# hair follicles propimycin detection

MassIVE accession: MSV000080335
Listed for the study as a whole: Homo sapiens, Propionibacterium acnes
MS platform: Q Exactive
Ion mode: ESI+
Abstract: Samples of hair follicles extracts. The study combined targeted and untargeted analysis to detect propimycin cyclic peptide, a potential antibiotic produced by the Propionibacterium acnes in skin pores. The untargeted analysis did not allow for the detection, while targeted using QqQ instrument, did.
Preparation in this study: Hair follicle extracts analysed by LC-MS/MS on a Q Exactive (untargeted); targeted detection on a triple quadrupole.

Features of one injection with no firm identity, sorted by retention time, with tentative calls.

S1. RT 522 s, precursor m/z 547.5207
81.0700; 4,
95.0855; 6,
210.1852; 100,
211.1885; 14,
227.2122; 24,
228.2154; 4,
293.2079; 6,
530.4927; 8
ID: Ranked ion formulas (unconfirmed): C35H67N2O2+ 0.87. Under C35H67N2O2+: peaks explained: 530.4927 C35H64NO2+, 227.2122 C13H27N2O+, 210.1852 C13H24NO+, 95.0855 C7H11+, 81.0700 C6H9+.

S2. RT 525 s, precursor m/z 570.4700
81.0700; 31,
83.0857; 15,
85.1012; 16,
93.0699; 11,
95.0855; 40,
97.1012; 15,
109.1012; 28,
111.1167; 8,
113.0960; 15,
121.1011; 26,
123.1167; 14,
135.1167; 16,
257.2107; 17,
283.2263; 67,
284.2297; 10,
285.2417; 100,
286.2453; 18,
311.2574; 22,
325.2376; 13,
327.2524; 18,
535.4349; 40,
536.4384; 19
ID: Ion formula probably C33H64NO6+.
Annotated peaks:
m/z 81.0700 C6H9+
m/z 83.0857 C6H11+
m/z 85.1012 C6H13+
m/z 93.0699 C7H9+
m/z 95.0855 C7H11+
m/z 97.1012 C7H13+
m/z 109.1012 C8H13+
m/z 111.1167 C8H15+
m/z 113.0960 C7H13O+
m/z 257.2107 C15H29O3+
m/z 283.2263 C17H31O3+
m/z 285.2417 C17H33O3+
m/z 311.2574 C19H35O3+
m/z 325.2376 C19H33O4+
m/z 327.2524 C19H35O4+
m/z 535.4349 C33H59O5+ (loss of H2O + NH3)

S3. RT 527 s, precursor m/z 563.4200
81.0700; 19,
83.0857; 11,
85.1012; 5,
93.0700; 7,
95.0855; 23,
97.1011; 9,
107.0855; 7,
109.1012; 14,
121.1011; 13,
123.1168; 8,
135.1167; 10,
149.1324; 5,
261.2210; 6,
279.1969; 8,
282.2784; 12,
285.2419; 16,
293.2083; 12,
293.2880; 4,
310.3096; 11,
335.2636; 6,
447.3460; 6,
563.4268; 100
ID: Small ions: 149.1324 C11H17+, 109.1012 C8H13+, 107.0855 C8H11+, 97.1011 C7H13+, 95.0855 C7H11+, 93.0700 C7H9+, 85.1012 C6H13+, 83.0857 C6H11+, 81.0700 C6H9+.

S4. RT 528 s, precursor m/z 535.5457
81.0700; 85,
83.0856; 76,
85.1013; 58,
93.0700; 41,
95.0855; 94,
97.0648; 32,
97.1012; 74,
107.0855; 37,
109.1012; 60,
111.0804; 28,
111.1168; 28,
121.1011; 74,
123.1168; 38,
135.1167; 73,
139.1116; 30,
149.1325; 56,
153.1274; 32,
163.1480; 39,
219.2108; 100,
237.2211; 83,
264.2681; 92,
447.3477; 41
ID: Small ions: 163.1480 C12H19+, 149.1325 C11H17+, 111.1168 C8H15+, 109.1012 C8H13+, 107.0855 C8H11+, 97.1012 C7H13+, 95.0855 C7H11+, 93.0700 C7H9+, 85.1013 C6H13+, 83.0856 C6H11+, 81.0700 C6H9+.

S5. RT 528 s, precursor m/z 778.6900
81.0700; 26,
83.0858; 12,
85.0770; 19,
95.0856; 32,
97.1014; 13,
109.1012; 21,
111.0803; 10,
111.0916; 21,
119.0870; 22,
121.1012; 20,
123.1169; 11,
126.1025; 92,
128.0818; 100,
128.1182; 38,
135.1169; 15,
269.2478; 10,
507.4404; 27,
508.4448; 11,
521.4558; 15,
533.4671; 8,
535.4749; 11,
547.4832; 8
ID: Ion formula probably C48H92NO6+.

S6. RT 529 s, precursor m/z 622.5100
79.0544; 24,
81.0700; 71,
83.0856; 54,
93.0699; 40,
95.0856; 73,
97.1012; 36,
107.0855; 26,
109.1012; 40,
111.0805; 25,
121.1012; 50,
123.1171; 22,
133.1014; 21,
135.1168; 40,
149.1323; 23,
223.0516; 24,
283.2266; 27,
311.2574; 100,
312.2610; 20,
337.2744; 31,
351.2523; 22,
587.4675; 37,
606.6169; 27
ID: Small ions: 149.1323 C11H17+, 133.1014 C10H13+, 109.1012 C8H13+, 107.0855 C8H11+, 97.1012 C7H13+, 95.0856 C7H11+, 93.0699 C7H9+, 83.0856 C6H11+, 81.0700 C6H9+, 79.0544 C6H7+.

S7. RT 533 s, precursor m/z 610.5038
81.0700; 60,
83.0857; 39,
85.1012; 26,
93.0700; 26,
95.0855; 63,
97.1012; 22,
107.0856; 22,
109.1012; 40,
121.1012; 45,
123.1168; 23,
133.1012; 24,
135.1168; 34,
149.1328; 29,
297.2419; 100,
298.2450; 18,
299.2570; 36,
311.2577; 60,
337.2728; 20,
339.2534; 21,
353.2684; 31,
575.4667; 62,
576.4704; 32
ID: Ion formula probably C36H68NO6+. (p = 0.79).
Annotated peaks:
m/z 81.0700 C6H9+
m/z 83.0857 C6H11+
m/z 85.1012 C6H13+
m/z 93.0700 C7H9+
m/z 95.0855 C7H11+
m/z 97.1012 C7H13+
m/z 107.0856 C8H11+
m/z 109.1012 C8H13+
m/z 133.1012 C10H13+
m/z 149.1328 C11H17+
m/z 297.2419 C18H33O3+
m/z 299.2570 C18H35O3+
m/z 311.2577 C19H35O3+
m/z 337.2728 C21H37O3+
m/z 339.2534 C20H35O4+
m/z 353.2684 C21H37O4+
m/z 575.4667 C36H63O5+ (loss of H2O + NH3)

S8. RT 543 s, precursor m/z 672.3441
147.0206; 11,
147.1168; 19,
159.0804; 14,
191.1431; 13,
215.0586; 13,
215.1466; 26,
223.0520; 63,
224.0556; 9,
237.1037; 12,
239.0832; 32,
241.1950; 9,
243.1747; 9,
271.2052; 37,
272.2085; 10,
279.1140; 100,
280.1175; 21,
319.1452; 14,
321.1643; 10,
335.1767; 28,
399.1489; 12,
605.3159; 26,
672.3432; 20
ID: Small ions: 147.1168 C11H15+.

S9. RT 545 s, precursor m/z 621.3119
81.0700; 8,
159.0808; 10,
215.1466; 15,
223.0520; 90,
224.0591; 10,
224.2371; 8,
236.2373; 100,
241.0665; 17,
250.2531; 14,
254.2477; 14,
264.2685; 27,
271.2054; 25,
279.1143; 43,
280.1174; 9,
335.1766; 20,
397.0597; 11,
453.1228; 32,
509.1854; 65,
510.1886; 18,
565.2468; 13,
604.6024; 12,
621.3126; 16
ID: Ion C33H51O7P2+, likely [M+H]+ of C33H50O7P2; structure open. A better scan would help confirm this. (p = 0.86).
Possible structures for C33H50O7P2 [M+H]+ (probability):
CC(C)(C)c1ccc(OP2OCC3(CO2)COP(=O)(Oc2ccc(C(C)(C)C)cc2C(C)(C)C)OC3)c(C(C)(C)C)c1 29%
CC(C)(C)c1ccc(OP2(=O)OCC3(CO2)COP(=O)(c2ccc(C(C)(C)C)cc2C(C)(C)C)OC3)c(C(C)(C)C)c1 (in silico) 3%
something else 68%
Annotated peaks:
m/z 81.0700 C6H9+
m/z 159.0808 C11H11O+
m/z 223.0520 C11H12O3P+
m/z 224.0591 C11H13O3P+•
m/z 271.2054 C19H27O+
m/z 279.1143 C15H20O3P+
m/z 397.0597 C17H19O7P2+
m/z 453.1228 C21H27O7P2+
m/z 509.1854 C25H35O7P2+
m/z 565.2468 C29H43O7P2+ (loss of C4H8)
m/z 621.3126 precursor

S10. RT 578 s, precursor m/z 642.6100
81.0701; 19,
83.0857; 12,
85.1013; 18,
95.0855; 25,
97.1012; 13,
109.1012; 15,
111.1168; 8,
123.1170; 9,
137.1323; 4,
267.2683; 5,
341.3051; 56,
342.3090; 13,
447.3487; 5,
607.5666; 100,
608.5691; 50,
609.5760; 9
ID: Small ions: 111.1168 C8H15+, 109.1012 C8H13+, 97.1012 C7H13+, 95.0855 C7H11+, 85.1013 C6H13+, 83.0857 C6H11+, 81.0701 C6H9+.

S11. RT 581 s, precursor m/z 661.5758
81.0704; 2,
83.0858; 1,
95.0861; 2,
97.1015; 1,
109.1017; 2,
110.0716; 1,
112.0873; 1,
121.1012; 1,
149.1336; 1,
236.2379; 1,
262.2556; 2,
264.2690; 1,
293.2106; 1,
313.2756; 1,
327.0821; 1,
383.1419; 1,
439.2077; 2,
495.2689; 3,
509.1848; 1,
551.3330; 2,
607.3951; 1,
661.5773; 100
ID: Ion formula probably C42H77O5+.

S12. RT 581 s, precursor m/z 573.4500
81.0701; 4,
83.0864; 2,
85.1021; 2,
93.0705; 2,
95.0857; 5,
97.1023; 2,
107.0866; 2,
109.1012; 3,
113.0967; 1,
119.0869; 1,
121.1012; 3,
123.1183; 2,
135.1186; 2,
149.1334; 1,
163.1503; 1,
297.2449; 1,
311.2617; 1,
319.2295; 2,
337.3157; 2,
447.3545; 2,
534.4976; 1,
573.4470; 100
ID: Ion formula probably C34H62NaO5+.
Annotated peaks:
m/z 81.0701 C6H9+
m/z 83.0864 C6H11+
m/z 85.1021 C6H13+
m/z 93.0705 C7H9+
m/z 95.0857 C7H11+
m/z 109.1012 C8H13+
m/z 113.0967 C7H13O+
m/z 149.1334 C11H17+
m/z 573.4470 precursor

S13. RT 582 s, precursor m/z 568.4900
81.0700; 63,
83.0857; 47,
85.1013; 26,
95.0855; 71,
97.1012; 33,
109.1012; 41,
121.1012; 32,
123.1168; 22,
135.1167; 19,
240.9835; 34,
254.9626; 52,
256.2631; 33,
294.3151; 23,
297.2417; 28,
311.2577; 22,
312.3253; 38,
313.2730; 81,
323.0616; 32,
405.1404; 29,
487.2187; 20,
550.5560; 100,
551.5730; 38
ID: Ion formula probably C34H66NO5+. A better scan would help confirm this. (p = 0.86).
Annotated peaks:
m/z 81.0700 C6H9+
m/z 83.0857 C6H11+
m/z 85.1013 C6H13+
m/z 95.0855 C7H11+
m/z 97.1012 C7H13+
m/z 109.1012 C8H13+
m/z 256.2631 C16H34NO+
m/z 294.3151 C20H40N+
m/z 297.2417 C18H33O3+
m/z 311.2577 C19H35O3+
m/z 312.3253 C20H42NO+
m/z 313.2730 C19H37O3+

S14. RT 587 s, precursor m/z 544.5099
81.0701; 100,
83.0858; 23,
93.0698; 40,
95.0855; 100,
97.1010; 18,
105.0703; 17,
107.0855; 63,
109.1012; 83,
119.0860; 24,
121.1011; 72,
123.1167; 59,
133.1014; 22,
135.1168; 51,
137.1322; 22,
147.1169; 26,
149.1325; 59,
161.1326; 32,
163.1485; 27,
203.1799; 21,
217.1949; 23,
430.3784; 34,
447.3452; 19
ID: Ion C36H66NO2+, likely [M+NH4]+ of C36H62O2; structure open. (p = 0.81).
Annotated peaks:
m/z 81.0701 C6H9+
m/z 83.0858 C6H11+
m/z 93.0698 C7H9+
m/z 95.0855 C7H11+
m/z 97.1010 C7H13+
m/z 105.0703 C8H9+
m/z 107.0855 C8H11+
m/z 109.1012 C8H13+
m/z 119.0860 C9H11+
m/z 133.1014 C10H13+
m/z 137.1322 C10H17+
m/z 147.1169 C11H15+
m/z 149.1325 C11H17+
m/z 161.1326 C12H17+
m/z 163.1485 C12H19+
m/z 203.1799 C15H23+
m/z 217.1949 C16H25+
m/z 430.3784 C29H50O2+•

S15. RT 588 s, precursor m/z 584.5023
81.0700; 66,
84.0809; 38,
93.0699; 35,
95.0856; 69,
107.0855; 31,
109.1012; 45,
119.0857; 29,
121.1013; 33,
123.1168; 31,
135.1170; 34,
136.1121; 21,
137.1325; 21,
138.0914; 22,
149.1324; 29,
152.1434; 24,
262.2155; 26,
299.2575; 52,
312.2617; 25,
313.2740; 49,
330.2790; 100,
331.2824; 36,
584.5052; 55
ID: Ranked ion formulas (unconfirmed): C38H66NO3+ 0.64. Under C38H66NO3+: fragments: 330.2790 C22H36NO+, 313.2740 C19H37O3+, 299.2575 C18H35O3+, 262.2155 C17H28NO+, 152.1434 C10H18N+, 149.1324 C11H17+, 138.0914 C8H12NO+, 137.1325 C10H17+, 136.1121 C9H14N+, 119.0857 C9H11+, 109.1012 C8H13+, 107.0855 C8H11+, 95.0856 C7H11+, 93.0699 C7H9+, 84.0809 C5H10N+, 81.0700 C6H9+.

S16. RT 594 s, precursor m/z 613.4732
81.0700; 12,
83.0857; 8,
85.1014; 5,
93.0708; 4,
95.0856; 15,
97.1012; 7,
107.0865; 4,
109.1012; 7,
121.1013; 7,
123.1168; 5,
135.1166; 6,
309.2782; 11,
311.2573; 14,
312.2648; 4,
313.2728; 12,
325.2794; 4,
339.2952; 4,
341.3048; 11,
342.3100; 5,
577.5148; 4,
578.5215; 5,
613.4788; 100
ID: Small ions: 109.1012 C8H13+, 97.1012 C7H13+, 95.0856 C7H11+, 85.1014 C6H13+, 83.0857 C6H11+, 81.0700 C6H9+.

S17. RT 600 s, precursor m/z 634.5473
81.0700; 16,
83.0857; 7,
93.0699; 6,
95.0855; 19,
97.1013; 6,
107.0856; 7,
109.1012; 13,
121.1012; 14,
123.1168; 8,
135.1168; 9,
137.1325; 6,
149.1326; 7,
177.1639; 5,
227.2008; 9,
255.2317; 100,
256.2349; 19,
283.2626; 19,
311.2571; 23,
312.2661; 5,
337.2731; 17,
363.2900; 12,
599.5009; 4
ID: Small ions: 149.1326 C11H17+, 137.1325 C10H17+, 109.1012 C8H13+, 107.0856 C8H11+, 97.1013 C7H13+, 95.0855 C7H11+, 93.0699 C7H9+, 83.0857 C6H11+, 81.0700 C6H9+.
